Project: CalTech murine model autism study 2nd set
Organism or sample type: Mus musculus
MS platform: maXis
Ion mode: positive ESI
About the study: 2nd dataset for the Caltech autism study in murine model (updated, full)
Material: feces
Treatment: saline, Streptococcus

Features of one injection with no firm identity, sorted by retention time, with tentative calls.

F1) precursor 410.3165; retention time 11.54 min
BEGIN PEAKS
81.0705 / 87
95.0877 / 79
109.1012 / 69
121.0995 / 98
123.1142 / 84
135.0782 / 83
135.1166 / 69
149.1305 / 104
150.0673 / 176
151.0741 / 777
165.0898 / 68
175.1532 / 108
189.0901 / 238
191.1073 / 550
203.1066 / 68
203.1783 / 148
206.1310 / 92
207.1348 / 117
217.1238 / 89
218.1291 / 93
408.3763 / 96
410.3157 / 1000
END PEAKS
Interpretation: Small ions: 135.1166 C10H15+, 109.1012 C8H13+.

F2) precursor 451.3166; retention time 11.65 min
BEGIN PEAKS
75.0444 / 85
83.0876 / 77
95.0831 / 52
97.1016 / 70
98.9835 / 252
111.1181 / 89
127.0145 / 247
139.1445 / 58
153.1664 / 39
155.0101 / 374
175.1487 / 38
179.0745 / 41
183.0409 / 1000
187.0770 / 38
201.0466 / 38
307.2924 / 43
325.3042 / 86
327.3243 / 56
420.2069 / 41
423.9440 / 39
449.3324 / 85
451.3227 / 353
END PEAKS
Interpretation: Formula candidates: C23H48O6P+ 0.50. Small ions: 75.0444 C3H7O2+.

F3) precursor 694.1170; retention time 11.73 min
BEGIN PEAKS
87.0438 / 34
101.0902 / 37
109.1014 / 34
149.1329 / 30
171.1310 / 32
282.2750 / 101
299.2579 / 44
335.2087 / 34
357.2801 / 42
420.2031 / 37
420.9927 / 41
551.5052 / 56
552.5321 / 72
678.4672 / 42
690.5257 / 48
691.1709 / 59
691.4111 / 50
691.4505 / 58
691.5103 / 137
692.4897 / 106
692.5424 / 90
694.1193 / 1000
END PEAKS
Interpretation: Small ions: 109.1014 C8H13+, 87.0438 C4H7O2+.

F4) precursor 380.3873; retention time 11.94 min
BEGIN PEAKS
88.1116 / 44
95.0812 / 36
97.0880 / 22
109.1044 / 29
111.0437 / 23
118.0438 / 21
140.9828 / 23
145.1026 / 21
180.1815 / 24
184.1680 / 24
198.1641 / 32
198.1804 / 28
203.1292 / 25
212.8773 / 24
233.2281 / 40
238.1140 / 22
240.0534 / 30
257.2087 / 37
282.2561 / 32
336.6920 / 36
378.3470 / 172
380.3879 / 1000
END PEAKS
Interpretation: Small ions: 111.0437 C6H7O2+, 88.1116 C5H14N+.

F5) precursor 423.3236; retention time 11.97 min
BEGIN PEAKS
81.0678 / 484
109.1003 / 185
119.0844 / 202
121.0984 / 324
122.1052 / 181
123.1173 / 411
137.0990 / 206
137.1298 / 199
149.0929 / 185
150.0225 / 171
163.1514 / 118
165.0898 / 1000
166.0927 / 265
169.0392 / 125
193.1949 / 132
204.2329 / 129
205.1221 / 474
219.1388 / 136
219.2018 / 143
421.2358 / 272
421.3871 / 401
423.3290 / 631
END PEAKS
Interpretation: Small ions: 119.0844 C9H11+, 109.1003 C8H13+.

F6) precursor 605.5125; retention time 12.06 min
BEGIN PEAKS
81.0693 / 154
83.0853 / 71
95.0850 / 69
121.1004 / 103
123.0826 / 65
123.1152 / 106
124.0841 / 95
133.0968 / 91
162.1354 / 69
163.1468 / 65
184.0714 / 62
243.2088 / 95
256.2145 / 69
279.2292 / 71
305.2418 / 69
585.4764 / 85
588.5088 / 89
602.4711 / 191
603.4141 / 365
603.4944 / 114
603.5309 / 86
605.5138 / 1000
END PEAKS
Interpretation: Ion formula probably C38H69O5+.

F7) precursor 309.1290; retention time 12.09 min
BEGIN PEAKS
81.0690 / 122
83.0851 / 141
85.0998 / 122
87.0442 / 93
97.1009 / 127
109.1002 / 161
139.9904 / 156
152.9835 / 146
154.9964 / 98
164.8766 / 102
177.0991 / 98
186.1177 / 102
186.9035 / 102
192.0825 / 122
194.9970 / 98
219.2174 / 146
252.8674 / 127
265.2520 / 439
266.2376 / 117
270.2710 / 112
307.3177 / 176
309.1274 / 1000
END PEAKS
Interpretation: Small ions: 109.1002 C8H13+, 97.1009 C7H13+, 87.0442 C4H7O2+, 83.0851 C6H11+, 81.0690 C6H9+.

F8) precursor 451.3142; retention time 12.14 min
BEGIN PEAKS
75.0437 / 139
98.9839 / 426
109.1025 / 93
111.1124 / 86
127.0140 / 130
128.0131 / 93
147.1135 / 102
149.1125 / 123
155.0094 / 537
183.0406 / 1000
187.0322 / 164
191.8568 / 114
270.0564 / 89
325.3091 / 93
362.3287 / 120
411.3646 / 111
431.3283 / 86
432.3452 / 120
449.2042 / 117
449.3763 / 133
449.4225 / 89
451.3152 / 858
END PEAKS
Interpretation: Small ions: 75.0437 C3H7O2+.

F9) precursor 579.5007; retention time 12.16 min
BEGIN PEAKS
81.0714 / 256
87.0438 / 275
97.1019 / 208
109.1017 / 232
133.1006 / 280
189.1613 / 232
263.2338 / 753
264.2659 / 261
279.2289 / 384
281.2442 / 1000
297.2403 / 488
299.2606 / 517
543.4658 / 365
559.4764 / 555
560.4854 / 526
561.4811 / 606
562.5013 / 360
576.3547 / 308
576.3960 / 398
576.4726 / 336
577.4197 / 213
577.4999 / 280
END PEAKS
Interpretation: Small ions: 133.1006 C10H13+, 87.0438 C4H7O2+.

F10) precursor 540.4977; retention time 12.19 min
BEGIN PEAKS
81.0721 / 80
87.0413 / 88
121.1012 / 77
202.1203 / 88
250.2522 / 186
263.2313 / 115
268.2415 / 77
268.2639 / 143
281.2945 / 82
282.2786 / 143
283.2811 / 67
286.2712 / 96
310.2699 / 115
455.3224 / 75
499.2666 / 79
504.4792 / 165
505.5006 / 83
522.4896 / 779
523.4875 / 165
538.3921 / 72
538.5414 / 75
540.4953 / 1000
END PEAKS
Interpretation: The ion is C33H66NO4+.

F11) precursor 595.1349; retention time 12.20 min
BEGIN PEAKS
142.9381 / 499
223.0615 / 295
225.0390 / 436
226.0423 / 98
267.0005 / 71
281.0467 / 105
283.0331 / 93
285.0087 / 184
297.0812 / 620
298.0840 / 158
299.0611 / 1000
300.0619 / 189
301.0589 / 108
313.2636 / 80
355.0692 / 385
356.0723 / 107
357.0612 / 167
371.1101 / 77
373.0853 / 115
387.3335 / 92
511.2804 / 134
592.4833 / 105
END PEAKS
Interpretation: Likely siloxane background ion.

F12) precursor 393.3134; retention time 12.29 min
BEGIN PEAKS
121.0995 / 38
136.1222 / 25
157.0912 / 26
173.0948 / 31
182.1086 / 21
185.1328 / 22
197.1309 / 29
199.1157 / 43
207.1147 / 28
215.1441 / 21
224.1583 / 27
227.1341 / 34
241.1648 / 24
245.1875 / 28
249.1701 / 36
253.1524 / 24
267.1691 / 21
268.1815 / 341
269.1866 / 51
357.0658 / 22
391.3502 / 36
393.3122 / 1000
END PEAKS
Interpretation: Ion formula probably C28H41O+. A better scan would help confirm this.
Fragment ions: 173.0948: C12H13O+ | 197.1309: C15H17+ | 268.1815: C19H24O+• | 393.3122: precursor
Structure candidates, most likely first: Ergosterol peroxide, CC(C)C(C)C=CC(C)C1CCC2C1(C)CCC1C23C=CC2(CC(O)CCC12C)OO3 as [M+H-2H2O]+ (0.22) | ergosta-4,6,8,22-tetraen-3-one, CC(C)C(C)C=CC(C)C1CCC2C3=C(CCC21C)C1(C)CCC(=O)C=C1C=C3 as [M+H]+ (0.04) | not listed (0.74)

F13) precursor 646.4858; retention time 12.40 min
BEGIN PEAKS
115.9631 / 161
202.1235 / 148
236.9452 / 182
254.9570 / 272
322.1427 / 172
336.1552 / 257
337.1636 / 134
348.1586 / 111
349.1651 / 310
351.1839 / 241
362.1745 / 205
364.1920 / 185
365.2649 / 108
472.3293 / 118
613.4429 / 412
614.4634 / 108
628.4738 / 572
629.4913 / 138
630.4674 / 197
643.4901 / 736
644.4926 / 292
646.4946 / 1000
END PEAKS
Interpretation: Precursor loses H2O to 628.4738.

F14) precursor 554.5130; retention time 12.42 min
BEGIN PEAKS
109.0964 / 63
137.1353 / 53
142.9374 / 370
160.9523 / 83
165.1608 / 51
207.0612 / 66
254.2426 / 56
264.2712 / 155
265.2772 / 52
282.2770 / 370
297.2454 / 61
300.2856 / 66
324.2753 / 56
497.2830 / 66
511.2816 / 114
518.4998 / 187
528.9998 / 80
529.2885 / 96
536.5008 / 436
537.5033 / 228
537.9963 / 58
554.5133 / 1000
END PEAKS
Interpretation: A weak lead: Cer 34:1;O3, C34H67NO4, [M+H]+.

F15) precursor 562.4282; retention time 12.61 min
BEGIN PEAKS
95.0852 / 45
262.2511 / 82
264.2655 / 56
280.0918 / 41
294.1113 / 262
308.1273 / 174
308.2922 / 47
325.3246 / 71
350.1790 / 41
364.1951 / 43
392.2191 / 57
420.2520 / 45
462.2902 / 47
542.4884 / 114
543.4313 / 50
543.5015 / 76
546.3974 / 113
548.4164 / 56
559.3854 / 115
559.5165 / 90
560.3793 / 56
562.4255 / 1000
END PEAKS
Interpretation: Small ions: 95.0852 C7H11+.

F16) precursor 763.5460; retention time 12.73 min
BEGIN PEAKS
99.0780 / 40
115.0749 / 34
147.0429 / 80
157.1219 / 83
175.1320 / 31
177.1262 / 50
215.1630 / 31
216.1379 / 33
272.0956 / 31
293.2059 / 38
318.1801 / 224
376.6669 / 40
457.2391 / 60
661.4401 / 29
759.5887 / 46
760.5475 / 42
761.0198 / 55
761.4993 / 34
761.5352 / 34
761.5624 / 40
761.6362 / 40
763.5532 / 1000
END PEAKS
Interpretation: Small ions: 157.1219 C9H17O2+, 115.0749 C6H11O2+.

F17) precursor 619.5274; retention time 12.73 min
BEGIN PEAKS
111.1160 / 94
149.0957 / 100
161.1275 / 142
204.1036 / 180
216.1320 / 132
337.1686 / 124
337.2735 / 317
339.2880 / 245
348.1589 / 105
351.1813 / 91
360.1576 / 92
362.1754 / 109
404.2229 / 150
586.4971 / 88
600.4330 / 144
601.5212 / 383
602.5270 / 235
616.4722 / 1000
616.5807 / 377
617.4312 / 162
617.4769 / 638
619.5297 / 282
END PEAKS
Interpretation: Ion formula probably C39H71O5+. Some main peaks are unassigned, so the spectrum may be mixed.

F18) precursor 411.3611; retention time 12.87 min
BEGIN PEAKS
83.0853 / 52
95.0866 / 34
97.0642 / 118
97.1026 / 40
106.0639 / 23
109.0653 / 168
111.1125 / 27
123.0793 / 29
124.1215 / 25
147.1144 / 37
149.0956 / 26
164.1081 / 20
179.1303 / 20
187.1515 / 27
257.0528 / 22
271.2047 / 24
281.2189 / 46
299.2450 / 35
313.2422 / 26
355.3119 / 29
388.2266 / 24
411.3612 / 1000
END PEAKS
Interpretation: Ion formula probably C29H47O+. A better scan would help confirm this.

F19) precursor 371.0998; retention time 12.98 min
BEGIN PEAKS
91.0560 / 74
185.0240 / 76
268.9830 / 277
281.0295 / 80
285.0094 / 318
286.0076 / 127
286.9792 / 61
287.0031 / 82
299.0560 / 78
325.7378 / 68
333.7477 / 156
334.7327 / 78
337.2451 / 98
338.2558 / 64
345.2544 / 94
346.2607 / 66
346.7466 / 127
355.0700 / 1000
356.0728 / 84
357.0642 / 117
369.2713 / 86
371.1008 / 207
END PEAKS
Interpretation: Likely siloxane background ion. A better scan would help confirm this.

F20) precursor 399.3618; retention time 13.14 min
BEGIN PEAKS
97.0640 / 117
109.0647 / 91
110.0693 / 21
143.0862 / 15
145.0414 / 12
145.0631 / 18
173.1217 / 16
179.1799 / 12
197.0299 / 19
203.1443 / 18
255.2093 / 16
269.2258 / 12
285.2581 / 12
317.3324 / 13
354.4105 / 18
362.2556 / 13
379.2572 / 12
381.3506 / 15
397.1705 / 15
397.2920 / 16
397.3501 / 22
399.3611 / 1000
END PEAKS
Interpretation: Likely formula C28H46O ([M+H]+, ion C28H47O+).

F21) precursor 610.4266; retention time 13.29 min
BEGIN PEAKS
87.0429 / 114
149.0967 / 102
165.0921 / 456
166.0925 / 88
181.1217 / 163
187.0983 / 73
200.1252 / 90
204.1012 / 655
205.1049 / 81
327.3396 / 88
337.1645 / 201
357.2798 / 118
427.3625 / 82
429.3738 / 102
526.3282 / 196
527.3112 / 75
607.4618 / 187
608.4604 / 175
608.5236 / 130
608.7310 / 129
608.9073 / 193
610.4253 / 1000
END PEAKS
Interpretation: Small ions: 87.0429 C4H7O2+.

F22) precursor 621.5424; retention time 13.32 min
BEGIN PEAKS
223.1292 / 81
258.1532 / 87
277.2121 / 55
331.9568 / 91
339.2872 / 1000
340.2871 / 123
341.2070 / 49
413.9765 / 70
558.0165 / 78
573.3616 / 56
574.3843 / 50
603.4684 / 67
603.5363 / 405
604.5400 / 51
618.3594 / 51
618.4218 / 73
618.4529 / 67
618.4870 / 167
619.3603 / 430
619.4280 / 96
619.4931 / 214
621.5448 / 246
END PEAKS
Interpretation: Likely formula C39H72O5 ([M+H]+, ion C39H73O5+).
